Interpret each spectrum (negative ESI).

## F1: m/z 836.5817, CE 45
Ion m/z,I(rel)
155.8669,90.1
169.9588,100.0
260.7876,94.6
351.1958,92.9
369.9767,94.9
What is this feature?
Tentative composition C47H83NO9P-. Retention 5.2 min.

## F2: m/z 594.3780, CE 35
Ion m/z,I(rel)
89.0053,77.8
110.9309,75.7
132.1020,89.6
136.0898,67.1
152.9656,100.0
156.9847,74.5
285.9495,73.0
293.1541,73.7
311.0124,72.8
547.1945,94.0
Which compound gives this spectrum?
Tentative composition C29H57NO9P-. Retention 0.8 min.

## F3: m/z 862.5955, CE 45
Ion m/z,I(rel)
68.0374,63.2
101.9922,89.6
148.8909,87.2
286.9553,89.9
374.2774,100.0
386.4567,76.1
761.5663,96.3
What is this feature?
Tentative composition C49H85NO9P-. Much of the strong signal is not assigned to this ion. Retention 7.8 min.

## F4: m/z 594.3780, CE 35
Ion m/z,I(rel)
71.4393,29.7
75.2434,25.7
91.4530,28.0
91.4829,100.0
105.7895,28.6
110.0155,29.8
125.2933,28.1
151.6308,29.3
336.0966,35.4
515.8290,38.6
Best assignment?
Tentative composition C29H57NO9P-. A better scan would help confirm this. Much of the strong signal is not assigned to this ion. The spectrum may be mixed. Retention 2.0 min.

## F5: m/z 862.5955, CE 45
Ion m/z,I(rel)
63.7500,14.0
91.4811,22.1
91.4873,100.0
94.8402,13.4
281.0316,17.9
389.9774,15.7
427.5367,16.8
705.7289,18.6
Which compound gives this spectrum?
Tentative composition C49H85NO9P-. Much of the strong signal is not assigned to this ion. Retention 7.0 min.

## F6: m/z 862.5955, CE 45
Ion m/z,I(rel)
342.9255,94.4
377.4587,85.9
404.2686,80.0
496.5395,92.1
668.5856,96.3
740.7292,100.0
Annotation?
Tentative composition C49H85NO9P-. Much of the strong signal is not assigned to this ion. Retention 6.2 min.

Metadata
Species: Homo sapiens
Mass spectrometer: Thermo LTQ XL
Preparation in this study: Tissue homogenized in 80% methanol, then dichloromethane/methanol (3:1) for lipids; dried extract. UPLC on C18 (50 x 2.1 mm, 1.7 um) with HRMS on Thermo LTQ XL, positive and negative modes.
This injection: material: lung tissue; chromatography: Reversed phase; ACQUITY UPLC BEH C18 (50 x 2.1mm,1.7um)
Dataset: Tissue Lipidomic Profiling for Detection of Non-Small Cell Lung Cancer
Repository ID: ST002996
